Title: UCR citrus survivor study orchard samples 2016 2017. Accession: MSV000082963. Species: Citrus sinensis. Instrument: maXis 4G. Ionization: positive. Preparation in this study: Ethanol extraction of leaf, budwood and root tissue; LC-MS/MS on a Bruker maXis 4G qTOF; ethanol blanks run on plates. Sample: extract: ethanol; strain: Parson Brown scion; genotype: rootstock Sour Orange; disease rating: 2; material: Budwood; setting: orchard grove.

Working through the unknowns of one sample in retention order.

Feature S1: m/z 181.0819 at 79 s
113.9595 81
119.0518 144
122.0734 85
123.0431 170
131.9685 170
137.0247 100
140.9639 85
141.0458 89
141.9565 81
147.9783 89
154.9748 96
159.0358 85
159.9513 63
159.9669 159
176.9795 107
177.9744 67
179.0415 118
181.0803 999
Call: Reads as inorganic or metal-containing ion. This scan alone may not settle the call. Estimated probability 0.70.

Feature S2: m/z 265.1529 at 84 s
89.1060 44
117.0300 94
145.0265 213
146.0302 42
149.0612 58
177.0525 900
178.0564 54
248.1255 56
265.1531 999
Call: The ion is C14H21N2O3+. This scan alone may not settle the call. Much of the strong signal is not assigned to this ion.

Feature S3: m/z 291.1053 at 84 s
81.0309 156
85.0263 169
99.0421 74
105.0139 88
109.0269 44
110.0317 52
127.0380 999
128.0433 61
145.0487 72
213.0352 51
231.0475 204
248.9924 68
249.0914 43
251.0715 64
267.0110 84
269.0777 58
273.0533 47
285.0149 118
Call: Best ion formula, uncertain: C12H19O8+. This scan alone may not settle the call. Estimated probability 0.85.
Peaks: 231.0475 C9H11O7+; 145.0487 C6H9O4+; 127.0380 C6H7O3+; 109.0269 C6H5O2+

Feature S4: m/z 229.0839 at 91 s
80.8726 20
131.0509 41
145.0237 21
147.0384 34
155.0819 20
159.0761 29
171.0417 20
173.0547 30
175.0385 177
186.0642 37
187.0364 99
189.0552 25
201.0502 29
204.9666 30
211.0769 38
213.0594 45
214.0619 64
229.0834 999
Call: The ion is C14H13O3+. This scan alone may not settle the call.

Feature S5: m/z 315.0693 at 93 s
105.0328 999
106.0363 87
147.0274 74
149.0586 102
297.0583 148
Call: [M+H]+ of C13H14O9; best candidate, uncertain: 2-benzoyloxy-3,4,5-trihydroxyhexanedioic acid, O=C(OC(C(=O)O)C(O)C(O)C(O)C(=O)O)c1ccccc1. Estimated probability 0.62.
Peaks: 297.0583 C13H13O8+; 149.0586 C9H9O2+; 147.0274 C5H7O5+; 105.0328 C7H5O+
Possible structures for C13H14O9 [M+H]+ (probability): 2-benzoyloxy-3,4,5-trihydroxyhexanedioic acid, O=C(OC(C(=O)O)C(O)C(O)C(O)C(=O)O)c1ccccc1 (62%); none of these (38%)

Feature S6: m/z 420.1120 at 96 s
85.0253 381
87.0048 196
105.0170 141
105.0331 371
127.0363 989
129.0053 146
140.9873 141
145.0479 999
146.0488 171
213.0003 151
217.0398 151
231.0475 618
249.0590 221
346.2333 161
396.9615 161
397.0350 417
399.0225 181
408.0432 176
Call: Best ion formula, uncertain: C16H22NO12+. This scan alone may not settle the call. Much of the strong signal is not assigned to this ion.

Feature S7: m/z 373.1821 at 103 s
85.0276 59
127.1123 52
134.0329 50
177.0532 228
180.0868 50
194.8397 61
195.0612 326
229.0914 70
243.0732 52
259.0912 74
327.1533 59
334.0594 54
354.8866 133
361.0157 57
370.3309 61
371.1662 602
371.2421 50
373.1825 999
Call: Best ion formula, uncertain: C16H30NaO8+. This ion alone may not settle the call.

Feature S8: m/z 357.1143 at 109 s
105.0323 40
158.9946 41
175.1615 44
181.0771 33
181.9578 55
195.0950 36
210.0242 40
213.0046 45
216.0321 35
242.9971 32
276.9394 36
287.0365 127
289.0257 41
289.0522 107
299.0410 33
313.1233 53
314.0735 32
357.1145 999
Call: Best ion formula, uncertain: C16H21O9+. This scan alone may not settle the call.

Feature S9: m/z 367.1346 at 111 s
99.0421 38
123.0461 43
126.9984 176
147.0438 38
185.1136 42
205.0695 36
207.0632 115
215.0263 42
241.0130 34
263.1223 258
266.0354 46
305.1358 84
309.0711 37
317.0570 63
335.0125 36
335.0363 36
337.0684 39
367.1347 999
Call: Best ion formula, uncertain: C16H24NaO8+. This scan alone may not settle the call.

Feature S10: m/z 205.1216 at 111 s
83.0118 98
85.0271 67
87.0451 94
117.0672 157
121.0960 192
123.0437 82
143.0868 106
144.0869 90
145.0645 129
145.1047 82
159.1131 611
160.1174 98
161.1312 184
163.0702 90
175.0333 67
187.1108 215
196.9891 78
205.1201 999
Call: The ion is C13H17O2+.

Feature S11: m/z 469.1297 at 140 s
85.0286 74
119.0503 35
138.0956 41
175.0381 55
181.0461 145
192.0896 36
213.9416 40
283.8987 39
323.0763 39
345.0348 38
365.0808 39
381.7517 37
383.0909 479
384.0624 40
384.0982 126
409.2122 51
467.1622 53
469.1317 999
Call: Best ion formula, uncertain: C21H25O12+. This scan alone may not settle the call.

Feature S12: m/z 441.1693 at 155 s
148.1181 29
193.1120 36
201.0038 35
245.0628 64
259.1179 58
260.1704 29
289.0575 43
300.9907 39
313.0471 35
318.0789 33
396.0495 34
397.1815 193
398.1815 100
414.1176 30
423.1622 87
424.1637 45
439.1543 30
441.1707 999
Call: Best ion formula, uncertain: C19H30NaO10+. This scan alone may not settle the call.

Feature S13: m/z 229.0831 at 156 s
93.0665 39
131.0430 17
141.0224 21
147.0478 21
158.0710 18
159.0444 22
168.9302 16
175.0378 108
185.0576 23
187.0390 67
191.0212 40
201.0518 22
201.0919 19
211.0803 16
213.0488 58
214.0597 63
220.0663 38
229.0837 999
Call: Best ion formula, uncertain: C12H14NaO3+. This scan alone may not settle the call.

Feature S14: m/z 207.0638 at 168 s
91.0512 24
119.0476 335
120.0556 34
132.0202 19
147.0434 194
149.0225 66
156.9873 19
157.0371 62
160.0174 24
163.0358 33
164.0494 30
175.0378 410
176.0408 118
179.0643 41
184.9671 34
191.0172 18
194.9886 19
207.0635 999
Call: [M+H-H2O]+ of C11H12O5; best candidate, uncertain: Sinapic acid, COc1cc(C=CC(=O)O)cc(OC)c1O. This scan alone may not settle the call. Estimated probability 0.61.
Peaks: 207.0635 C11H11O4+ precursor; 175.0378 C10H7O3+; 149.0225 C8H5O3+; 147.0434 C9H7O2+; 119.0476 C8H7O+
Possible structures for C11H12O5 [M+H-H2O]+ (probability): Sinapic acid, COc1cc(C=CC(=O)O)cc(OC)c1O (61%); none of these (39%)

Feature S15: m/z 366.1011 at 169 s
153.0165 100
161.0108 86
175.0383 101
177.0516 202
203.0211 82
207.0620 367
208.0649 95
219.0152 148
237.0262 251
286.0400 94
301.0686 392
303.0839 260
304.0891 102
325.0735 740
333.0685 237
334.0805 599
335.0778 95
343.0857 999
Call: Reads as metal adduct ion. Estimated probability 0.52.

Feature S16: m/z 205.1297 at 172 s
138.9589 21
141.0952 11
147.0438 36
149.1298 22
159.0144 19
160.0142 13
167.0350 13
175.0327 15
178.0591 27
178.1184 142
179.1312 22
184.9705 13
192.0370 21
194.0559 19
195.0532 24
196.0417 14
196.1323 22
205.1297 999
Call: The ion is C10H18N2NaO+. This scan alone may not settle the call.

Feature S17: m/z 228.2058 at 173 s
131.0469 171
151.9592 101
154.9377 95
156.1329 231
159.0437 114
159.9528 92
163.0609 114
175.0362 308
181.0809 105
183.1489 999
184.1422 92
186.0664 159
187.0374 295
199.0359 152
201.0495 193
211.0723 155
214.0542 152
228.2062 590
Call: Best ion formula, uncertain: C12H26N3O+. This spectrum alone may not be enough to confirm it. Much of the strong signal is not assigned to this ion.

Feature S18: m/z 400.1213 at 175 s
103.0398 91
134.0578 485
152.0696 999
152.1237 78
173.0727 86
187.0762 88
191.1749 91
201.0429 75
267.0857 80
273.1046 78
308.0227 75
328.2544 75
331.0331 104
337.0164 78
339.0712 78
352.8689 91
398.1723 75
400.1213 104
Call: Ion C17H22NO10+, likely [M+H]+ of C17H21NO10; structure open. This scan alone may not settle the call. Estimated probability 0.89.
Peaks: 400.1213 C17H22NO10+ precursor; 339.0712 C15H15O9+; 267.0857 C13H15O6+; 187.0762 C12H11O2+; 152.0696 C8H10NO2+; 103.0398 C4H7O3+
Possible structures for C17H21NO10 [M+H]+ (probability): CNc1ccccc1C(=O)OC1OC(COC(=O)CC(=O)O)C(O)C(O)C1O (in silico) (11%); none of these (89%)

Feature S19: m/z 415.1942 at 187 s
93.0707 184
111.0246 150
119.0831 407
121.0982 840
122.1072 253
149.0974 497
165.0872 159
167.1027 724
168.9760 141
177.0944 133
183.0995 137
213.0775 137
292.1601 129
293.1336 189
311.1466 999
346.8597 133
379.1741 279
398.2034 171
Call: The ion is C20H31O9+. This scan alone may not settle the call. Much of the strong signal is not assigned to this ion.

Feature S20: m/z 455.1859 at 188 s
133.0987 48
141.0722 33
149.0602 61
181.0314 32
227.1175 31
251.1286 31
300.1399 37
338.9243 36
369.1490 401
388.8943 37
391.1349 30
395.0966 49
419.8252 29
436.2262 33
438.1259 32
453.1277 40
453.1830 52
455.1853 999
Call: Ion C20H32NaO10+, likely [M+Na]+ of C20H32O10; structure open. This scan alone may not settle the call. Estimated probability 0.72.
Peaks: 455.1853 C20H32NaO10+ precursor; 369.1490 C16H26NaO8+; 251.1286 C14H19O4+; 149.0602 C9H9O2+

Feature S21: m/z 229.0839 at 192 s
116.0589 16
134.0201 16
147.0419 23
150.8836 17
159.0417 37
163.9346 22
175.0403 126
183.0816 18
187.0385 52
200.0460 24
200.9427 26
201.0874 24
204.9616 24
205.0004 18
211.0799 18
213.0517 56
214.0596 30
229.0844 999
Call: The ion is C14H13O3+. This scan alone may not settle the call.

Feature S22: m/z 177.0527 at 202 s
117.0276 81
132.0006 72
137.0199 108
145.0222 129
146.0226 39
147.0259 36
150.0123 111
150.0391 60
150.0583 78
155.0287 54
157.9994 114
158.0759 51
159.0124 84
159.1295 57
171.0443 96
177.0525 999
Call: Best ion formula, uncertain: C8H10NaO3+. May be an in-source fragment.

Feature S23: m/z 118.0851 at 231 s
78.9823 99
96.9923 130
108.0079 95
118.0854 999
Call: The ion is C5H12NO2+. This scan alone may not settle the call.

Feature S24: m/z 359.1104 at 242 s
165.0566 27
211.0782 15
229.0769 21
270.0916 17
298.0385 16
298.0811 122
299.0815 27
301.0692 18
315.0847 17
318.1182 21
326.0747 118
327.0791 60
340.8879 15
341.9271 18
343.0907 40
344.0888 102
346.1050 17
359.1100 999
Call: The ion is C19H19O7+. This scan alone may not settle the call.

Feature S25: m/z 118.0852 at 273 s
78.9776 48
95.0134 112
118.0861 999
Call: The ion is C5H12NO2+. This scan alone may not settle the call.
